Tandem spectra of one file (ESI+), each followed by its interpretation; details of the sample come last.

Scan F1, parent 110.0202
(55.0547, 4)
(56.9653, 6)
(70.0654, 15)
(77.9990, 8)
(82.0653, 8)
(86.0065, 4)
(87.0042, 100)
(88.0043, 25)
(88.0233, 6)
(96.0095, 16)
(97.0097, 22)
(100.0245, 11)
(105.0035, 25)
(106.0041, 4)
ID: Probably not a sample metabolite as such: magnesium adduct ion, MgC2H4N3O+. Estimated probability 0.91. Retention 4.7 min.

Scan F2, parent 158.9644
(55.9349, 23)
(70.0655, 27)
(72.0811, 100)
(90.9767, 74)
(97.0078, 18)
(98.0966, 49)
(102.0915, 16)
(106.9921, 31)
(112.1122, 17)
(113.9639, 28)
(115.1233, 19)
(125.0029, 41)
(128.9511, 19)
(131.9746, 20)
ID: Not annotated. Retention 4.7 min.

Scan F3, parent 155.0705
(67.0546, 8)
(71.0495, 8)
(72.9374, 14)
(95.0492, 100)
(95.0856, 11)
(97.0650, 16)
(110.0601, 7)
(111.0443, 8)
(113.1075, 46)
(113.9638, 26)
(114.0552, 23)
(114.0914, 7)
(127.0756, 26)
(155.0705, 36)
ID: Likely formula C8H10O3 ([M+H]+, ion C8H11O3+). Estimated probability 0.72. Retention 4.7 min.
Fragment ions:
- 67.0546 C5H7+
- 71.0495 C4H7O+
- 95.0492 C6H7O+
- 97.0650 C6H9O+
- 111.0443 C6H7O2+
- 127.0756 C7H11O2+
- 155.0705 C8H11O3+ (precursor)

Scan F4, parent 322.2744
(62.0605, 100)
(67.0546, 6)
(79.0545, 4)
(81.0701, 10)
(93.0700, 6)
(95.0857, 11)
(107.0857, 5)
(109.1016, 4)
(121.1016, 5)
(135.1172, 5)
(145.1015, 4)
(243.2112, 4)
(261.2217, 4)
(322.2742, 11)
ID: A weak lead: NAE 18:3, C20H35NO2, [M+H]+. Estimated probability 0.97. Retention 4.7 min.
Fragment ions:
- 62.0605 C2H8NO+
- 67.0546 C5H7+
- 79.0545 C6H7+
- 81.0701 C6H9+
- 93.0700 C7H9+
- 95.0857 C7H11+
- 107.0857 C8H11+
- 109.1016 C8H13+
- 121.1016 C9H13+
- 135.1172 C10H15+
- 243.2112 C18H27+
- 261.2217 C18H29O+
- 322.2742 C20H36NO2+ (precursor)

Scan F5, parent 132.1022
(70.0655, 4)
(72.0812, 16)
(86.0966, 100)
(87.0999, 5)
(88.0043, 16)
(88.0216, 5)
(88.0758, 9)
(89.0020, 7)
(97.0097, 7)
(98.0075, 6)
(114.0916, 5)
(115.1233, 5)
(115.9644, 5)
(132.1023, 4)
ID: [M+H]+ of C6H13NO2; a weak lead is Leucine, CC(C)CC(N)C(=O)O or something close to it. Likely class: Carboxylic acids and derivatives. Estimated probability 0.68. Retention 4.8 min.
Fragment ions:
- 72.0812 C4H10N+
- 86.0966 C5H12N+
- 88.0758 C4H10NO+
- 114.0916 C6H12NO+
- 132.1023 C6H14NO2+ (precursor)
Candidates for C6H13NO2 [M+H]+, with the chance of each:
- Leucine, CC(C)CC(N)C(=O)O, p=68%
- Isoleucine, CCC(C)C(N)C(=O)O, p=5%
- other, p=27%

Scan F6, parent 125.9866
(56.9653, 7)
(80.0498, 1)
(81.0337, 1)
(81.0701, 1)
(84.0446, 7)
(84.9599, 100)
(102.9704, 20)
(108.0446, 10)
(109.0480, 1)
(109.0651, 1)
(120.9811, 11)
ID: Probably not a sample metabolite as such: calcium adduct ion, CaC3H4NO2+. Estimated probability 0.65. Retention 4.8 min.

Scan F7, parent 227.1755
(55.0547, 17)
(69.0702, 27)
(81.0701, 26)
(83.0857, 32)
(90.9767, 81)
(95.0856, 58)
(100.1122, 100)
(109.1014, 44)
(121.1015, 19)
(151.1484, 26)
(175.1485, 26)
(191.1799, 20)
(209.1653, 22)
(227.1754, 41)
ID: Ion formula probably C12H23N2O2+. Estimated probability 0.86. Retention 4.8 min.
Fragment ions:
- 55.0547 C4H7+
- 69.0702 C5H9+
- 81.0701 C6H9+
- 83.0857 C6H11+
- 95.0856 C7H11+
- 100.1122 C6H14N+
- 109.1014 C8H13+
- 121.1015 C9H13+
- 151.1484 C11H19+
- 209.1653 C12H21N2O+
- 227.1754 C12H23N2O2+ (precursor)
Candidates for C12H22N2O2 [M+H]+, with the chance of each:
- 1,8-diazacyclotetradecane-2,7-dione, O=C1CCCCC(=O)NCCCCCCN1, p=26%
- 3-(2-methylbutyl)-6-propan-2-ylpiperazine-2,5-dione, CCC(C)CC1NC(=O)C(C(C)C)NC1=O, p=4%
- 3-pentyl-6-propan-2-ylpiperazine-2,5-dione, CCCCCC1NC(=O)C(C(C)C)NC1=O, p=4%
- other, p=66%

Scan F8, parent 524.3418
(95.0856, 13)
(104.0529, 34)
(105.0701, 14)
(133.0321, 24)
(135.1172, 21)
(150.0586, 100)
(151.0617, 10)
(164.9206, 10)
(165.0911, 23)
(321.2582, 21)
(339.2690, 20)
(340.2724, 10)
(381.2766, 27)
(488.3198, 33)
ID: Likely formula C29H49NO5S ([M+H]+, ion C29H50NO5S+). Likely class: Steroids and steroid derivatives. Estimated probability 0.76. Retention 4.9 min.
Fragment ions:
- 95.0856 C7H11+
- 104.0529 C4H10NS+
- 105.0701 C8H9+
- 133.0321 C5H9O2S+
- 135.1172 C10H15+
- 150.0586 C5H12NO2S+
- 165.0911 C10H13O2+
- 339.2690 C24H35O+
- 488.3198 C29H46NO3S+

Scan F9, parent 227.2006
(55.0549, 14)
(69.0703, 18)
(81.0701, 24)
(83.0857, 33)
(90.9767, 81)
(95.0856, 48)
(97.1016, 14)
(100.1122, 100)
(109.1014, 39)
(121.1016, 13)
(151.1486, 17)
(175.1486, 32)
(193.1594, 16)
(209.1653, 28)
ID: Likely formula C14H26O2 ([M+H]+, ion C14H27O2+). Estimated probability 0.91. Retention 4.9 min.
Fragment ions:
- 55.0549 C4H7+
- 69.0703 C5H9+
- 81.0701 C6H9+
- 83.0857 C6H11+
- 95.0856 C7H11+
- 97.1016 C7H13+
- 109.1014 C8H13+
- 121.1016 C9H13+
- 151.1486 C11H19+
- 175.1486 C13H19+
- 193.1594 C13H21O+

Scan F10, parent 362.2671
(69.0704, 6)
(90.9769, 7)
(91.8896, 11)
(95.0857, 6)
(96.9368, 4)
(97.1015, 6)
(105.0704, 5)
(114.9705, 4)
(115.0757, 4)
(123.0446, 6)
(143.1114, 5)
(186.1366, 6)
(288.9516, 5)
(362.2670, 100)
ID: Ion formula probably C20H37NNaO3+. Retention 4.9 min.

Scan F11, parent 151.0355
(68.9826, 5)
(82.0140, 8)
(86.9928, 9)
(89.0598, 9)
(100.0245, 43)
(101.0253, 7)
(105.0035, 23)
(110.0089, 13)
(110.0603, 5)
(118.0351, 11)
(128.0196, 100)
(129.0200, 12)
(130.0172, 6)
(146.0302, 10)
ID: Probably not a sample metabolite as such: magnesium adduct ion, MgC5H7N2O2+. Estimated probability 0.79. Retention 4.9 min.

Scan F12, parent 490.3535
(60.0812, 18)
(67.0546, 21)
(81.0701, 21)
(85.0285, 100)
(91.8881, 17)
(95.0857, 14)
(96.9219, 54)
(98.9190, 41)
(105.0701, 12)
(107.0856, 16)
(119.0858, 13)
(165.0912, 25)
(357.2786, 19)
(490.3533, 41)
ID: A weak lead: CAR 22:5;O, C29H48NO5, [M]+. Estimated probability 0.60. Retention 4.9 min.
Fragment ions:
- 60.0812 C3H10N+
- 67.0546 C5H7+
- 81.0701 C6H9+
- 85.0285 C4H5O2+
- 95.0857 C7H11+
- 105.0701 C8H9+
- 107.0856 C8H11+
- 119.0858 C9H11+
- 165.0912 C10H13O2+
- 357.2786 C24H37O2+
- 490.3533 C29H48NO5+ (precursor)

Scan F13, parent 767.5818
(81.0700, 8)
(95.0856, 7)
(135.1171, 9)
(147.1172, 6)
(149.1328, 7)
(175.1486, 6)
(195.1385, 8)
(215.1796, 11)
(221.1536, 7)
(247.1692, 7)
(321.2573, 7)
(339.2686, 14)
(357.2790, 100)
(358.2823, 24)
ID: [M+H]+ of C48H78O7; a weak lead is CC(CCC(=O)OC1CCC2(C)C(CCC3C2CC(O)C2(C)C(C(C)CCC(=O)O)CCC32)C1)C1CCC2C3CCC4CC(O)CCC4(C)C3CC(O)C12C or something close to it. Likely class: Steroids and steroid derivatives. Estimated probability 0.51. Retention 5.0 min.
Fragment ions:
- 81.0700 C6H9+
- 95.0856 C7H11+
- 135.1171 C10H15+
- 147.1172 C11H15+
- 149.1328 C11H17+
- 175.1486 C13H19+
- 195.1385 C12H19O2+
- 215.1796 C16H23+
- 221.1536 C14H21O2+
- 247.1692 C16H23O2+
- 321.2573 C24H33+
- 339.2686 C24H35O+
- 357.2790 C24H37O2+

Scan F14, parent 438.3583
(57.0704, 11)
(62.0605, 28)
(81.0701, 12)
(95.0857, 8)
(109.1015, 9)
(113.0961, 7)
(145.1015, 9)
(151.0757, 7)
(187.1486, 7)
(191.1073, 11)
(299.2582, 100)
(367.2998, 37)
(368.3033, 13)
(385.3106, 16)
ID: Ion formula probably C26H48NO4+. Estimated probability 0.82. Retention 5.0 min.
Fragment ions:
- 57.0704 C4H9+
- 81.0701 C6H9+
- 95.0857 C7H11+
- 109.1015 C8H13+
- 113.0961 C7H13O+
- 145.1015 C11H13+
- 151.0757 C9H11O2+
- 187.1486 C14H19+
- 191.1073 C12H15O2+
- 299.2582 C18H35O3+
- 367.2998 C26H39O+
- 385.3106 C26H41O2+

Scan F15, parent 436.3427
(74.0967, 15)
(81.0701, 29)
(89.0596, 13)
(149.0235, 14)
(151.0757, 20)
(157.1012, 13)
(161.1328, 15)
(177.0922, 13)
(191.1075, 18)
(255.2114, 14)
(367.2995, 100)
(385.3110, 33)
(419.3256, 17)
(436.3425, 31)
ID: Ion formula C26H46NO4+; adduct and structure open. Retention 5.0 min.

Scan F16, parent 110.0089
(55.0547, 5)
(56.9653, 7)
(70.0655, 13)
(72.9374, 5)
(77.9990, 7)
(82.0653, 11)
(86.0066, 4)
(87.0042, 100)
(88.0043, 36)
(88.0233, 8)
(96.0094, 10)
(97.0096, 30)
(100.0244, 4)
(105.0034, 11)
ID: Probably not a sample metabolite as such: magnesium adduct ion, MgC3H4NO2+. Estimated probability 0.94. Retention 5.0 min.

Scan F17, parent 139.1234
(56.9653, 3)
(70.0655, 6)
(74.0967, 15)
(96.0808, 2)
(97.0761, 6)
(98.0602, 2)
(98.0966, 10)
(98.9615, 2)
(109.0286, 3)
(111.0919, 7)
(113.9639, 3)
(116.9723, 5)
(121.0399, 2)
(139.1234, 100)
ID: Ion formula probably C8H15N2+. A better scan would help confirm this. Estimated probability 0.86. Retention 5.0 min.
Fragment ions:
- 70.0655 C4H8N+
- 74.0967 C4H12N+
- 96.0808 C6H10N+
- 97.0761 C5H9N2+
- 98.0966 C6H12N+
- 111.0919 C6H11N2+
- 139.1234 C8H15N2+ (precursor)

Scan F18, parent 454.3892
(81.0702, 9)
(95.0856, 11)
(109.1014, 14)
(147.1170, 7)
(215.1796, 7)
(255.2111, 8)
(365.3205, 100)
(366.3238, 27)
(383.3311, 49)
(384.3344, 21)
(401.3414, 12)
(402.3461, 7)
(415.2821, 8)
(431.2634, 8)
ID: Likely 5beta-cholestane-3alpha,7alpha,12alpha,26-tetrol, CC(CO)CCCC(C)C1CCC2C3C(O)CC4CC(O)CCC4(C)C3CC(O)C12C or a close isomer (C27H48O4, [M+NH4]+). Likely class: Steroids and steroid derivatives. Estimated probability 0.85. Retention 5.0 min.
Fragment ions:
- 81.0702 C6H9+
- 95.0856 C7H11+
- 109.1014 C8H13+
- 147.1170 C11H15+
- 215.1796 C16H23+
- 365.3205 C27H41+
- 383.3311 C27H43O+
- 401.3414 C27H45O2+
Candidates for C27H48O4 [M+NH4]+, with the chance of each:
- Cholestane-3,7,12,25-tetrol, CC(CCCC(C)(C)O)C1CCC2C3C(O)CC4CC(O)CCC4(C)C3CC(O)C12C, p=11%
- 5beta-cholestane-3alpha,7alpha,12alpha,26-tetrol, CC(CO)CCCC(C)C1CCC2C3C(O)CC4CC(O)CCC4(C)C3CC(O)C12C, p=8%
- 5beta-cholestane-3alpha,7alpha,12alpha,24-tetrol, CC(C)C(O)CCC(C)C1CCC2C3C(O)CC4CC(O)CCC4(C)C3CC(O)C12C, p=5%
- 5beta-Cholestane-3alpha,7alpha,12alpha,23-tetrol, CC(C)CC(O)CC(C)C1CCC2C3C(O)CC4CC(O)CCC4(C)C3CC(O)C12C, p=3%
- other, p=73%

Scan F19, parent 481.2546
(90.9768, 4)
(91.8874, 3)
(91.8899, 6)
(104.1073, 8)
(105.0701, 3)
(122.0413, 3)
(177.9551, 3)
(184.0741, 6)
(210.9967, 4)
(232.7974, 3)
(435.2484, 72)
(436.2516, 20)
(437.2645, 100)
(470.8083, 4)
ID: Neutral losses: CO2 to 437.2645, CH2O2 to 435.2484. By mass alone: 104.1073 C5H14NO+. Retention 5.0 min.

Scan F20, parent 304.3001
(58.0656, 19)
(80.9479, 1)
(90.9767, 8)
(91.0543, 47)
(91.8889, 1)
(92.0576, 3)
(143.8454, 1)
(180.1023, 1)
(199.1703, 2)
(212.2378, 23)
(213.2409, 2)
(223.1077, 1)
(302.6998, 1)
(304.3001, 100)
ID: Likely Benzododecinium, CCCCCCCCCCCC[N+](C)(C)Cc1ccccc1 or a close isomer (C21H38N, [M]+). Likely class: Benzene and substituted derivatives. A better scan would help confirm this. Estimated probability 0.76. Retention 5.0 min.
Fragment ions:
- 58.0656 C3H8N+
- 91.0543 C7H7+
- 212.2378 C14H30N+
- 304.3001 C21H38N+ (precursor)
Candidates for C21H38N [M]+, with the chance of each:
- Benzododecinium, CCCCCCCCCCCC[N+](C)(C)Cc1ccccc1, p=76%
- other, p=24%

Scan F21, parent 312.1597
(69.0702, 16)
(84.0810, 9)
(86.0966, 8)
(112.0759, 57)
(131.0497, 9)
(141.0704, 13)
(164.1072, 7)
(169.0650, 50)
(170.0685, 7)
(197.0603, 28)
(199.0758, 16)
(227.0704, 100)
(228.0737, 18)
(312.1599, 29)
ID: Likely Piperettine, O=C(C=CC=CC=Cc1ccc2c(c1)OCO2)N1CCCCC1 (C19H21NO3, [M+H]+). Likely class: Benzodioxoles. Estimated probability 0.72. Retention 5.0 min.
Fragment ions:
- 69.0702 C5H9+
- 84.0810 C5H10N+ tetrahydropyridinium (piperidine type)
- 86.0966 C5H12N+ from *N1CCCCC1
- 112.0759 C6H10NO+ from *C(=O)N1CCCCC1
- 131.0497 C9H7O+
- 141.0704 C11H9+
- 164.1072 C10H14NO+ from *C=CC=CC(=O)N1CCCCC1
- 169.0650 C12H9O+
- 197.0603 C13H9O2+
- 199.0758 C13H11O2+ from *C=CC=CC=Cc1ccc2c(c1)OCO2
- 227.0704 C14H11O3+ from *C(=O)C=CC=CC=Cc1ccc2c(c1)OCO2
- 312.1599 C19H22NO3+ (precursor)
Candidates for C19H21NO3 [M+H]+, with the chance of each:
- Piperettine, O=C(C=CC=CC=Cc1ccc2c(c1)OCO2)N1CCCCC1, p=72%
- other, p=28%

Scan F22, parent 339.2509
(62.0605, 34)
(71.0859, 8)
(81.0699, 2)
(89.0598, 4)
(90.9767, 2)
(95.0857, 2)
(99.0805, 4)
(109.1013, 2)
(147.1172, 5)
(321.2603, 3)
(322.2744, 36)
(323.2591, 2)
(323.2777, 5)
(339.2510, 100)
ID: Ion formula C18H36NaO4+; adduct and structure open. Retention 5.0 min.

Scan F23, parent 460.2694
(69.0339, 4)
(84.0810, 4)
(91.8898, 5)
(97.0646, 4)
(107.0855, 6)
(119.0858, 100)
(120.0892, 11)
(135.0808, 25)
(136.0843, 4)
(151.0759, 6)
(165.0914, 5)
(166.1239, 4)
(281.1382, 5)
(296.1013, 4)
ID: Ion formula probably C26H38NO6+. A better scan would help confirm this. Estimated probability 0.70. Retention 5.0 min.
Fragment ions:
- 69.0339 C4H5O+
- 107.0855 C8H11+
- 119.0858 C9H11+
- 135.0808 C9H11O+
- 151.0759 C9H11O2+
- 165.0914 C10H13O2+
- 281.1382 C15H21O5+

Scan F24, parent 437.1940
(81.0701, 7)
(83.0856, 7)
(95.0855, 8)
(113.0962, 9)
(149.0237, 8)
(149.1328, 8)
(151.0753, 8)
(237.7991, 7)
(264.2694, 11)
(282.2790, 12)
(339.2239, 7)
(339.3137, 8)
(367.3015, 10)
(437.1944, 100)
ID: Ion formula probably C24H30NaO6+. A better scan would help confirm this. Retention 5.0 min.

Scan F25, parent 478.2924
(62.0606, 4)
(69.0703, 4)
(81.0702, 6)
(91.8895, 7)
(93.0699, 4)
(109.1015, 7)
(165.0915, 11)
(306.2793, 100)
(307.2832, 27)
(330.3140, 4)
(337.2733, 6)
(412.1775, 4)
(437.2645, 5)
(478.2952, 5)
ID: [M+H]+ of C23H44NO7P; a weak lead is GP-NAE 18:2, CCCCCC=CCC=CCCCCCCCC(=O)NCCOP(=O)(O)OCC(O)CO or something close to it. Likely class: Glycerophospholipids. Estimated probability 0.63. Retention 5.1 min.
Fragment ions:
- 62.0606 C2H8NO+
- 81.0702 C6H9+
- 93.0699 C7H9+
- 109.1015 C8H13+
- 165.0915 C10H13O2+
- 306.2793 C20H36NO+
- 478.2952 C23H45NO7P+ (precursor)
Candidates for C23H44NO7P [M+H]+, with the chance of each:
- GP-NAE 18:2, CCCCCC=CCC=CCCCCCCCC(=O)NCCOP(=O)(O)OCC(O)CO, p=63%
- other, p=37%

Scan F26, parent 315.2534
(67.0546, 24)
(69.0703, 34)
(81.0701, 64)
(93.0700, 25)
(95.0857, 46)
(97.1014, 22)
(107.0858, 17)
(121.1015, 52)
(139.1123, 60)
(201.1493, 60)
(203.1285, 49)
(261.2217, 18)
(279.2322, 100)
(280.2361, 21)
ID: A weak lead: FA 18:1;O2, C18H34O4, [M+H]+. Estimated probability 0.53. Retention 5.1 min.
Fragment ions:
- 67.0546 C5H7+
- 69.0703 C5H9+
- 81.0701 C6H9+
- 93.0700 C7H9+
- 95.0857 C7H11+
- 97.1014 C7H13+
- 107.0858 C8H11+
- 121.1015 C9H13+
- 139.1123 C9H15O+
- 201.1493 C11H21O3+
- 203.1285 C10H19O4+
- 261.2217 C18H29O+
- 279.2322 C18H31O2+

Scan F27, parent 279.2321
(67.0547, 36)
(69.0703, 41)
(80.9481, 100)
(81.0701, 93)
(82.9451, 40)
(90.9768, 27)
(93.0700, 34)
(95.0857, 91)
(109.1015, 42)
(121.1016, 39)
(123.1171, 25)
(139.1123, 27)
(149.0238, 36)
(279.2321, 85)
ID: Ion formula C18H31O2+; adduct and structure open. Likely class: Fatty Acyls. Estimated probability 1.00. Retention 5.1 min.
Fragment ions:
- 67.0547 C5H7+
- 69.0703 C5H9+
- 81.0701 C6H9+
- 93.0700 C7H9+
- 95.0857 C7H11+
- 109.1015 C8H13+
- 121.1016 C9H13+
- 123.1171 C9H15+
- 139.1123 C9H15O+
- 279.2321 C18H31O2+ (precursor)

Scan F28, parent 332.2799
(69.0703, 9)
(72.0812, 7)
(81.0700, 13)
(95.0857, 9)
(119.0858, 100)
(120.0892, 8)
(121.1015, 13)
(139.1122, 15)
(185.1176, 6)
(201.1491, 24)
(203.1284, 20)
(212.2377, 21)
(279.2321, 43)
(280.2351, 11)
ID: Ion formula probably C18H38NO4+. Estimated probability 0.84. Retention 5.1 min.
Fragment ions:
- 69.0703 C5H9+
- 81.0700 C6H9+
- 95.0857 C7H11+
- 119.0858 C9H11+
- 121.1015 C9H13+
- 139.1122 C9H15O+
- 201.1491 C11H21O3+
- 203.1284 C10H19O4+
- 212.2377 C14H30N+
- 279.2321 C18H31O2+

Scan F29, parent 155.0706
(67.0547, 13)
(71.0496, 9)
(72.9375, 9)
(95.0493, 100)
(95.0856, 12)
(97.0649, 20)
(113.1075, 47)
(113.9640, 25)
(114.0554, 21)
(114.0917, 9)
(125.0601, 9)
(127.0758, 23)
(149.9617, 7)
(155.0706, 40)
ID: Likely formula C8H10O3 ([M+H]+, ion C8H11O3+). Estimated probability 0.72. Retention 5.1 min.
Fragment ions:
- 67.0547 C5H7+
- 71.0496 C4H7O+
- 95.0493 C6H7O+
- 97.0649 C6H9O+
- 125.0601 C7H9O2+
- 127.0758 C7H11O2+
- 155.0706 C8H11O3+ (precursor)

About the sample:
Source: Homo sapiens
Acquired on: Q Exactive
Preparation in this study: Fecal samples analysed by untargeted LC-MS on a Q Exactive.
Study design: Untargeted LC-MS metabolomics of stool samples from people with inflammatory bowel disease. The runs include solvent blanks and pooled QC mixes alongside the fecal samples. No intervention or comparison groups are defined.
Clinical group: inflammatory bowel disease
Material: feces
Data set: IBD Stool Samples Metabolomics
